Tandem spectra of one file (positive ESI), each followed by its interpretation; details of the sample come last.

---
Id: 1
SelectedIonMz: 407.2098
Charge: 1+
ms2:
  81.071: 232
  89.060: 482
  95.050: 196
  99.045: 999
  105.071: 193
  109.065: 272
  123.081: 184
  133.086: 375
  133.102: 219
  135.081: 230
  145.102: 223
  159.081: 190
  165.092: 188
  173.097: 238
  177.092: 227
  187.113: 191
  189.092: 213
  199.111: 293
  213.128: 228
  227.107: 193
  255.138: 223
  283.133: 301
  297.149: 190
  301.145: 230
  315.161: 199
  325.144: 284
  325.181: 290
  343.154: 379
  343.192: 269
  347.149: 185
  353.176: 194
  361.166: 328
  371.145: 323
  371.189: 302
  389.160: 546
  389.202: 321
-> Precursor loses 2 H2O to 371.189. Low-mass fragments fit 145.102 C11H13+, 135.081 C9H11O+, 133.102 C10H13+, 133.086 C6H13O3+, 123.081 C8H11O+, 109.065 C7H9O+, 105.071 C8H9+, 99.045 C5H7O2+, 95.050 C6H7O+, 89.060 C4H9O2+, 81.071 C6H9+. It comes off at 3.8 min.

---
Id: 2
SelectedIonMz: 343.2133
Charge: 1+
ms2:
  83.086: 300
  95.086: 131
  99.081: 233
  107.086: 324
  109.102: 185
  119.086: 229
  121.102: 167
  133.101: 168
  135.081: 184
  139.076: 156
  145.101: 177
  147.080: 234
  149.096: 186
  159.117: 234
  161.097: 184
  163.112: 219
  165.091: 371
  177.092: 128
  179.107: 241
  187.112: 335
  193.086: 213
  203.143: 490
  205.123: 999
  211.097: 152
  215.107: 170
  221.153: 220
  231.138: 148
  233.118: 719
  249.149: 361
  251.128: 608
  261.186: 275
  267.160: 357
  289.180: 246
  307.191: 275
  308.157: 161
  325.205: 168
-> Tentative composition C18H31O6+. It comes off at 3.8 min.
Fragment ions: m/z 83.086 C6H11+; m/z 95.086 C7H11+; m/z 99.081 C6H11O+; m/z 107.086 C8H11+; m/z 109.102 C8H13+; m/z 119.086 C9H11+; m/z 121.102 C9H13+; m/z 133.101 C10H13+; m/z 135.081 C9H11O+; m/z 139.076 C8H11O2+; m/z 145.101 C11H13+; m/z 147.080 C10H11O+; m/z 149.096 C10H13O+; m/z 159.117 C12H15+; m/z 161.097 C11H13O+; m/z 163.112 C11H15O+; m/z 165.091 C10H13O2+; m/z 177.092 C11H13O2+; m/z 179.107 C11H15O2+; m/z 187.112 C13H15O+; m/z 211.097 C11H15O4+; m/z 221.153 C14H21O2+; m/z 249.149 C15H21O3+; m/z 261.186 C17H25O2+; m/z 267.160 C15H23O4+; m/z 289.180 C18H25O3+; m/z 307.191 C18H27O4+

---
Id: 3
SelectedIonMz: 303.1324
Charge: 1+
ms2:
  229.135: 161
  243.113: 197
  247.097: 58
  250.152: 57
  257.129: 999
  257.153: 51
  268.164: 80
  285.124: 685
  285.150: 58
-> Precursor loses H2O to 285.124, C2H4O2 to 243.113. It comes off at 3.8 min.

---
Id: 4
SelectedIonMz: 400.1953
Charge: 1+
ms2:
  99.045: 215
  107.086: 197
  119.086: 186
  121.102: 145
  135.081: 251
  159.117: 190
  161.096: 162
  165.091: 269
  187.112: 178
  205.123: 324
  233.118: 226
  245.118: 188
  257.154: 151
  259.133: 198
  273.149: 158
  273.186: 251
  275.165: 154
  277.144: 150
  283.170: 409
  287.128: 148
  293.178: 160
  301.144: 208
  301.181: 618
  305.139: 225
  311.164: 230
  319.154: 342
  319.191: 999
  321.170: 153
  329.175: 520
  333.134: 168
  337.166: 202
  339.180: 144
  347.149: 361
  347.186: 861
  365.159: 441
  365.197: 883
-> Likely formula C19H26O8 ([M+NH4]+, ion C19H30NO8+). It comes off at 3.9 min.

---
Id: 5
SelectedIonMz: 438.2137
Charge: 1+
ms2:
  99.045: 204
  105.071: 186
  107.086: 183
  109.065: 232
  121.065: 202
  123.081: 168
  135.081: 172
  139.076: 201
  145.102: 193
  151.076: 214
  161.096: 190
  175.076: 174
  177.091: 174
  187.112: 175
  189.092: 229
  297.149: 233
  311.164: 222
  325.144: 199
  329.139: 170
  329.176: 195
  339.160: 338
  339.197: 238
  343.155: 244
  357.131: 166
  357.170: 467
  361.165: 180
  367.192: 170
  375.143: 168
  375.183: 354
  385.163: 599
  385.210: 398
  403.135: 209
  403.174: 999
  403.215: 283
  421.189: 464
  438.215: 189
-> Precursor loses NH3 to 421.189. Low-mass fragments fit 145.102 C11H13+, 135.081 C9H11O+, 123.081 C8H11O+, 121.065 C8H9O+, 109.065 C7H9O+, 107.086 C8H11+, 105.071 C8H9+, 99.045 C5H7O2+. It comes off at 4.0 min.

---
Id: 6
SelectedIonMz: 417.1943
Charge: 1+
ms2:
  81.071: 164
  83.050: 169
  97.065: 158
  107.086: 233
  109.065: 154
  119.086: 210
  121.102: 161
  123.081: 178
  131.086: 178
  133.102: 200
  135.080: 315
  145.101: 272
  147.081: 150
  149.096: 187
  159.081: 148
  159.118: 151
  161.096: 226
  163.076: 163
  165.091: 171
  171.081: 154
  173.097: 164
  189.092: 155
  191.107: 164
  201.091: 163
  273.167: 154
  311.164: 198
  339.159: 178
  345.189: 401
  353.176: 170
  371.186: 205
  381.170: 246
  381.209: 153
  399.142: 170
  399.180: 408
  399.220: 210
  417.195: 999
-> Likely formula C19H26O9 ([M+NH4]+, ion C19H30NO9+). The selected precursor is its M+1 isotope peak. It comes off at 4.0 min.

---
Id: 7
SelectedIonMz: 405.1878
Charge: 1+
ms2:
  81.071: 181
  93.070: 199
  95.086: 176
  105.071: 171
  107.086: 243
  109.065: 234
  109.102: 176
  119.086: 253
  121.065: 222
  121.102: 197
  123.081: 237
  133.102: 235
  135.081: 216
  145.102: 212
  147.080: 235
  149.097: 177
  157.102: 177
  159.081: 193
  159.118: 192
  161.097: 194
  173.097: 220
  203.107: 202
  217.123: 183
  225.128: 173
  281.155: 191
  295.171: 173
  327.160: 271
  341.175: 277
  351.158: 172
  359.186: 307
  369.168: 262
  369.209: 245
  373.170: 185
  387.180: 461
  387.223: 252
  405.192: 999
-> Tentative composition C20H30NaO7+. This scan alone may not settle the call. It comes off at 4.3 min.
Fragment ions: m/z 81.071 C6H9+; m/z 93.070 C7H9+; m/z 95.086 C7H11+; m/z 105.071 C8H9+; m/z 107.086 C8H11+; m/z 109.065 C7H9O+; m/z 109.102 C8H13+; m/z 119.086 C9H11+; m/z 121.065 C8H9O+; m/z 121.102 C9H13+; m/z 123.081 C8H11O+; m/z 133.102 C10H13+; m/z 135.081 C9H11O+; m/z 145.102 C11H13+; m/z 147.080 C10H11O+; m/z 149.097 C10H13O+; m/z 157.102 C12H13+; m/z 159.081 C11H11O+; m/z 159.118 C12H15+; m/z 161.097 C11H13O+; m/z 173.097 C12H13O+; m/z 203.107 C13H15O2+; m/z 217.123 C14H17O2+; m/z 281.155 C19H21O2+; m/z 327.160 C20H23O4+; m/z 387.180 C20H28NaO6+; m/z 405.192 C20H30NaO7+ precursor

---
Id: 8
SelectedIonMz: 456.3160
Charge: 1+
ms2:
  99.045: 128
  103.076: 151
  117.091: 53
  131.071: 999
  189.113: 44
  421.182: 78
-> Low-mass fragments fit 131.071 C6H11O3+, 117.091 C6H13O2+, 103.076 C5H11O2+, 99.045 C5H7O2+. Ranked ion formulas (unconfirmed): C21H46NO9+ (76% of fragment height); C25H46NO4S+ (76% of fragment height). It comes off at 4.3 min.

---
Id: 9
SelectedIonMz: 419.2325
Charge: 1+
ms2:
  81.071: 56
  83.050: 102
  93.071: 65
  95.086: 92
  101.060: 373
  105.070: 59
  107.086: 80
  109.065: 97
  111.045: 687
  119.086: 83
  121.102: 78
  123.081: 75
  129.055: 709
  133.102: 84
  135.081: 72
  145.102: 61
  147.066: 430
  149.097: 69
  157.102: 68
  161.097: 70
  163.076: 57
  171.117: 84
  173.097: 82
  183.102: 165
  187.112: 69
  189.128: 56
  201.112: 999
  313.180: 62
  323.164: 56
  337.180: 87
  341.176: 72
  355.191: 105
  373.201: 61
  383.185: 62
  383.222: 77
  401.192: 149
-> Low-mass fragments fit 171.117 C13H15+, 157.102 C12H13+, 149.097 C10H13O+, 145.102 C11H13+, 133.102 C10H13+, 129.055 C6H9O3+, 123.081 C8H11O+, 121.102 C9H13+, 119.086 C9H11+, 111.045 C6H7O2+, 109.065 C7H9O+, 107.086 C8H11+, 105.070 C8H9+, 101.060 C5H9O2+, 95.086 C7H11+, 93.071 C7H9+, 83.050 C5H7O+, 81.071 C6H9+. Ranked ion formulas (unconfirmed): C22H37NaO4P+ (92% of fragment height). It comes off at 4.4 min.

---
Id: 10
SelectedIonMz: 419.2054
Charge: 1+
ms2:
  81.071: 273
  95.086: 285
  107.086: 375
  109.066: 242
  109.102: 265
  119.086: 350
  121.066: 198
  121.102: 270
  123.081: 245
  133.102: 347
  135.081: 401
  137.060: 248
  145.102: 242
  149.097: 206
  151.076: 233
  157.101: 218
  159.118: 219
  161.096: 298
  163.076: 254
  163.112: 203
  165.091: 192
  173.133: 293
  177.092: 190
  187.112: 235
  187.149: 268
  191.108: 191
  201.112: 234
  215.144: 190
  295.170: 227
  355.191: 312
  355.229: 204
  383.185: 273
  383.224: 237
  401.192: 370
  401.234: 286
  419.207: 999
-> Likely formula C23H30O7 ([M+H]+, ion C23H31O7+). It comes off at 4.4 min.
Fragment ions: m/z 81.071 C6H9+; m/z 95.086 C7H11+; m/z 107.086 C8H11+; m/z 109.066 C7H9O+; m/z 109.102 C8H13+; m/z 119.086 C9H11+; m/z 121.066 C8H9O+; m/z 121.102 C9H13+; m/z 123.081 C8H11O+; m/z 133.102 C10H13+; m/z 135.081 C9H11O+; m/z 137.060 C8H9O2+; m/z 145.102 C11H13+; m/z 149.097 C10H13O+; m/z 151.076 C9H11O2+; m/z 157.101 C12H13+; m/z 159.118 C12H15+; m/z 161.096 C11H13O+; m/z 163.076 C10H11O2+; m/z 163.112 C11H15O+; m/z 165.091 C10H13O2+; m/z 173.133 C13H17+; m/z 177.092 C11H13O2+; m/z 187.112 C13H15O+; m/z 187.149 C14H19+; m/z 191.108 C12H15O2+; m/z 201.112 C10H17O4+; m/z 215.144 C15H19O+; m/z 295.170 C20H23O2+; m/z 355.191 C22H27O4+; m/z 383.185 C23H27O5+; m/z 419.207 C23H31O7+ precursor

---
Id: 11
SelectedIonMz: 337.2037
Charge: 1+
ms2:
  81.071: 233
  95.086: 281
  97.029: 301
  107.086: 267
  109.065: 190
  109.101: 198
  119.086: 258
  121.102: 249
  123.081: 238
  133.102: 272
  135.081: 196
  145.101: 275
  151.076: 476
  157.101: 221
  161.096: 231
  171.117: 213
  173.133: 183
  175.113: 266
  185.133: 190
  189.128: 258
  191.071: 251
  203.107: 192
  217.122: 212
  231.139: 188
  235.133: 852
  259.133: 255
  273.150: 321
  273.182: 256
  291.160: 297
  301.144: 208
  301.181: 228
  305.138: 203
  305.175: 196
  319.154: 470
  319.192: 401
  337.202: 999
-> Low-mass fragments fit 173.133 C13H17+, 171.117 C13H15+, 157.101 C12H13+, 145.101 C11H13+, 135.081 C9H11O+, 133.102 C10H13+, 123.081 C8H11O+, 121.102 C9H13+, 119.086 C9H11+, 109.101 C8H13+, 109.065 C7H9O+, 107.086 C8H11+, 97.029 C5H5O2+, 95.086 C7H11+, 81.071 C6H9+. It comes off at 4.5 min.

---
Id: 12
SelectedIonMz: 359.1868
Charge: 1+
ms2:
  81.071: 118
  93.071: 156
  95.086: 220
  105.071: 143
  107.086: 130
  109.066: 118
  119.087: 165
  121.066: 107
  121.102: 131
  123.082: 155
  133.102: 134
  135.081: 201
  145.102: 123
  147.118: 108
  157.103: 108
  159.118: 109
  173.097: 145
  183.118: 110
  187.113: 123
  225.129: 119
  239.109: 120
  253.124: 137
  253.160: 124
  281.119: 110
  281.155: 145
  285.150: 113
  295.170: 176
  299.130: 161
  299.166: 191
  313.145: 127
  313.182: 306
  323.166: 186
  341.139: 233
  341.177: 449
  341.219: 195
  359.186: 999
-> Tentative composition C21H27O5+. It comes off at 4.5 min.
Fragment ions: m/z 81.071 C6H9+; m/z 93.071 C7H9+; m/z 95.086 C7H11+; m/z 105.071 C8H9+; m/z 107.086 C8H11+; m/z 109.066 C7H9O+; m/z 119.087 C9H11+; m/z 121.066 C8H9O+; m/z 121.102 C9H13+; m/z 123.082 C8H11O+; m/z 133.102 C10H13+; m/z 135.081 C9H11O+; m/z 145.102 C11H13+; m/z 147.118 C11H15+; m/z 159.118 C12H15+; m/z 173.097 C12H13O+; m/z 183.118 C14H15+; m/z 187.113 C13H15O+; m/z 225.129 C16H17O+; m/z 253.124 C17H17O2+; m/z 253.160 C18H21O+; m/z 281.119 C18H17O3+; m/z 281.155 C19H21O2+; m/z 285.150 C18H21O3+; m/z 295.170 C20H23O2+; m/z 299.130 C18H19O4+; m/z 299.166 C19H23O3+; m/z 313.145 C19H21O4+; m/z 313.182 C20H25O3+; m/z 323.166 C21H23O3+; m/z 341.177 C21H25O4+; m/z 359.186 C21H27O5+ precursor

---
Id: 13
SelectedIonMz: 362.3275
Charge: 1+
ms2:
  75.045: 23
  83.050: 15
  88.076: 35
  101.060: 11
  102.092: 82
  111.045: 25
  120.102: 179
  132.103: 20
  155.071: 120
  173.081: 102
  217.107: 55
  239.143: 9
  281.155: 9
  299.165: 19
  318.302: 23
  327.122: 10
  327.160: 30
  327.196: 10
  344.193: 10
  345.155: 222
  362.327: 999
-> Likely formula C20H44NO4 ([M]+, ion C20H44NO4+). It comes off at 4.5 min.

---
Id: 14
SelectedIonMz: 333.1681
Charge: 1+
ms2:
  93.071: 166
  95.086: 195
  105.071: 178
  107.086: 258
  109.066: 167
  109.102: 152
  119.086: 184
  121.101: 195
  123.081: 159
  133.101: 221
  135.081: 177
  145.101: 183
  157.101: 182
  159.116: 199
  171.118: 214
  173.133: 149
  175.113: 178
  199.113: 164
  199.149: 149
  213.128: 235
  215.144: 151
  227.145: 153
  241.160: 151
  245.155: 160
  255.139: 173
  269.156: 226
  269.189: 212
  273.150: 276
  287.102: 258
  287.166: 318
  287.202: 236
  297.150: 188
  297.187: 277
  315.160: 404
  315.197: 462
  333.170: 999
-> Ion formula C19H25O5+; adduct and structure open. It comes off at 4.6 min.
Fragment ions: m/z 93.071 C7H9+; m/z 95.086 C7H11+; m/z 105.071 C8H9+; m/z 107.086 C8H11+; m/z 109.066 C7H9O+; m/z 109.102 C8H13+; m/z 119.086 C9H11+; m/z 121.101 C9H13+; m/z 123.081 C8H11O+; m/z 133.101 C10H13+; m/z 135.081 C9H11O+; m/z 145.101 C11H13+; m/z 157.101 C12H13+; m/z 171.118 C13H15+; m/z 173.133 C13H17+; m/z 175.113 C12H15O+; m/z 199.113 C14H15O+; m/z 199.149 C15H19+; m/z 213.128 C15H17O+; m/z 215.144 C15H19O+; m/z 241.160 C17H21O+; m/z 245.155 C16H21O2+; m/z 255.139 C17H19O2+; m/z 269.156 C18H21O2+; m/z 273.150 C17H21O3+; m/z 287.166 C18H23O3+; m/z 297.150 C19H21O3+; m/z 315.160 C19H23O4+; m/z 333.170 C19H25O5+ precursor

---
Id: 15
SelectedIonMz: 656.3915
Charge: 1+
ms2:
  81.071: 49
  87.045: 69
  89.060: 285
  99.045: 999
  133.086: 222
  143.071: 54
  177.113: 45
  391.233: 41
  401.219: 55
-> Low-mass fragments fit 143.071 C7H11O3+, 99.045 C5H7O2+, 89.060 C4H9O2+, 87.045 C4H7O2+. Ranked ion formulas (unconfirmed): C34H59NO9P+ (88% of fragment height); C36H54N3O8+ (88% of fragment height). It comes off at 4.7 min.

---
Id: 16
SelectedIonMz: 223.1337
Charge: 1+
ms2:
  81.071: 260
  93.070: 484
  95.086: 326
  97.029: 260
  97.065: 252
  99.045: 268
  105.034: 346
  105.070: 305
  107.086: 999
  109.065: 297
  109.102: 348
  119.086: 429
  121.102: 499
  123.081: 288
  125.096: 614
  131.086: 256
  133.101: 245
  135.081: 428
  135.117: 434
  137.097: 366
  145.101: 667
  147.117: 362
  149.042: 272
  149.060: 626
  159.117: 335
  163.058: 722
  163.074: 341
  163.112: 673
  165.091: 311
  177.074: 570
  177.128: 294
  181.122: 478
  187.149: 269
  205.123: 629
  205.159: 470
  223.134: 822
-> Likely formula C13H18O3 ([M+H]+, ion C13H19O3+). It comes off at 4.7 min.
Fragment ions: m/z 81.071 C6H9+; m/z 93.070 C7H9+; m/z 95.086 C7H11+; m/z 97.029 C5H5O2+; m/z 97.065 C6H9O+; m/z 99.045 C5H7O2+; m/z 105.034 C7H5O+; m/z 105.070 C8H9+; m/z 107.086 C8H11+; m/z 109.065 C7H9O+; m/z 109.102 C8H13+; m/z 119.086 C9H11+; m/z 121.102 C9H13+; m/z 123.081 C8H11O+; m/z 125.096 C8H13O+; m/z 131.086 C10H11+; m/z 133.101 C10H13+; m/z 135.081 C9H11O+; m/z 135.117 C10H15+; m/z 137.097 C9H13O+; m/z 145.101 C11H13+; m/z 147.117 C11H15+; m/z 149.060 C9H9O2+; m/z 159.117 C12H15+; m/z 163.112 C11H15O+; m/z 165.091 C10H13O2+; m/z 177.128 C12H17O+; m/z 181.122 C11H17O2+; m/z 205.123 C13H17O2+; m/z 223.134 C13H19O3+ precursor

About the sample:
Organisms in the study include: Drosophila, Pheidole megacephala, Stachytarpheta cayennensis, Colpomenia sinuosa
Acquired on: Q Exactive
Preparation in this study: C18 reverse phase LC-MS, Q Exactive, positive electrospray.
Sample metadata: extract: methanol (100%); latitude and longitude as deposited: 21.63 N, 158.05 W; method: C18 reverse phase, positive mode, Q Exactive; material: seawater dissolved organic matter
Project: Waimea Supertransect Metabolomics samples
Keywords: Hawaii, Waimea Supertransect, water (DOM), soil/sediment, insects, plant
